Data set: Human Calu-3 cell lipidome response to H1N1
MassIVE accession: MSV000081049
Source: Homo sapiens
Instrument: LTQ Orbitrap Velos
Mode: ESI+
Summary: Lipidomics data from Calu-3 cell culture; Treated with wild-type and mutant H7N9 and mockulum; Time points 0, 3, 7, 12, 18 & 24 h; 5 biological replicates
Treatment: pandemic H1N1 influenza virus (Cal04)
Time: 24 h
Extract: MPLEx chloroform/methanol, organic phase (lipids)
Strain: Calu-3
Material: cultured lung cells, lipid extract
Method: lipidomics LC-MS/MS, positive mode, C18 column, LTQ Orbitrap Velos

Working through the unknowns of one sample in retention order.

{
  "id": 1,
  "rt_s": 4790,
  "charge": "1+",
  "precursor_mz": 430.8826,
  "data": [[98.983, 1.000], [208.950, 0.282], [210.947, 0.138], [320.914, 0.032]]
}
Reads as inorganic or metal-containing ion.

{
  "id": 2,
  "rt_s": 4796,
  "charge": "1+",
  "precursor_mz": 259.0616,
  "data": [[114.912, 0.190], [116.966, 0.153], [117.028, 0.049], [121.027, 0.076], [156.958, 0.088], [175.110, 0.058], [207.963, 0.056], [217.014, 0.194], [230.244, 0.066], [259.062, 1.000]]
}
Precursor loses C3H6 to 217.014. No formula scored well. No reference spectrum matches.

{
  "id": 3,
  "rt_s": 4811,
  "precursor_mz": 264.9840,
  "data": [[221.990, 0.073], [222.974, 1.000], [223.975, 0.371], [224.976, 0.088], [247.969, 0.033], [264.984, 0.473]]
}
Reads as inorganic or metal-containing ion.

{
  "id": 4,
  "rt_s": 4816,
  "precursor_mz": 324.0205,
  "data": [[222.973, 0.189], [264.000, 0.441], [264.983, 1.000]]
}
Precursor loses C2H4O2 to 264.000. Candidate ion formulas, none certain: C9H10NO12+ 0.60; C10H14NO7S2+ 0.30. The first would be C9H9NO12 as [M+H]+. Assuming C9H10NO12+: fragments: 264.983 C7H5O11+, 264.000 C7H6NO10+, 222.973 C5H3O10+. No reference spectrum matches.

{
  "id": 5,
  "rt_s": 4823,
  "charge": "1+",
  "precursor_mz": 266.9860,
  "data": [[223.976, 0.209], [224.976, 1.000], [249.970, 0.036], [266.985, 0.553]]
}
Reads as inorganic or metal-containing ion.

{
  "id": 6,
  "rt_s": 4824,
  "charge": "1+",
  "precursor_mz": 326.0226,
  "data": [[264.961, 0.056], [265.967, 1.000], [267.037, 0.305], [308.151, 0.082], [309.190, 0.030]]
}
Reads as siloxane background ion. A better scan would help confirm this.

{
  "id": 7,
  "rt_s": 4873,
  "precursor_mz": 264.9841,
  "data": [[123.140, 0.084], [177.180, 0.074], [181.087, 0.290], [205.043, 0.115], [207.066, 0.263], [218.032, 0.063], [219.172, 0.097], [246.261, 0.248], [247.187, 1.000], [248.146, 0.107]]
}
Reads as inorganic or metal-containing ion. A better scan would help confirm this.

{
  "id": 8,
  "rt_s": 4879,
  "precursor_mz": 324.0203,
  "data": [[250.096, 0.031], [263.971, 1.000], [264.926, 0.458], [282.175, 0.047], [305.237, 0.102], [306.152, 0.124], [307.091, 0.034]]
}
Reads as inorganic or metal-containing ion. A better scan would help confirm this.

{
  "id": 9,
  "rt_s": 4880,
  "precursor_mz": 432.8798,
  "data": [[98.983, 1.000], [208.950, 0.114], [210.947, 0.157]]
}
Reads as inorganic or metal-containing ion.

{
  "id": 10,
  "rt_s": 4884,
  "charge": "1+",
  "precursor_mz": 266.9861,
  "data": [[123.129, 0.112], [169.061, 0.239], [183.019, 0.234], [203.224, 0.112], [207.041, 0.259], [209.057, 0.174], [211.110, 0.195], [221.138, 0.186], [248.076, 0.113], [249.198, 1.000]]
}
Reads as inorganic or metal-containing ion. A better scan would help confirm this.

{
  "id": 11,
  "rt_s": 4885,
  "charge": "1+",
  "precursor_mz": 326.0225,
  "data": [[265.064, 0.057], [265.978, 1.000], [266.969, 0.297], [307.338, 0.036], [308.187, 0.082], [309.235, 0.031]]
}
Reads as inorganic or metal-containing ion. A better scan would help confirm this.

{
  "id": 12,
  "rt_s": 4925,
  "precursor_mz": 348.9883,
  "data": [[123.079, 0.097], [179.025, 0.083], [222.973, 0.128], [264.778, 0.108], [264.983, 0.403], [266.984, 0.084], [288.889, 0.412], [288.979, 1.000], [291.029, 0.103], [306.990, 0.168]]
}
Reads as inorganic or metal-containing ion.

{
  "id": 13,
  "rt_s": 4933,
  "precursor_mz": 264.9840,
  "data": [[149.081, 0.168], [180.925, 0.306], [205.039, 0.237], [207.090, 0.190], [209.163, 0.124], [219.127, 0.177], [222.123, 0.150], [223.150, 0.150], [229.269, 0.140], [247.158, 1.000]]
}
Reads as inorganic or metal-containing ion. A better scan would help confirm this.

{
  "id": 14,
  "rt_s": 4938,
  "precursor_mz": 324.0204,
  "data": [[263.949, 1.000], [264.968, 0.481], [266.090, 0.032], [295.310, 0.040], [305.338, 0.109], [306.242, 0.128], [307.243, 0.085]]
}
Reads as inorganic or metal-containing ion. A better scan would help confirm this.

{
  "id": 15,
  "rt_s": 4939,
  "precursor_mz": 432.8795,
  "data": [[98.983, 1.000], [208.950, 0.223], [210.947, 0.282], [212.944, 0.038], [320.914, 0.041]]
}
Reads as inorganic or metal-containing ion.
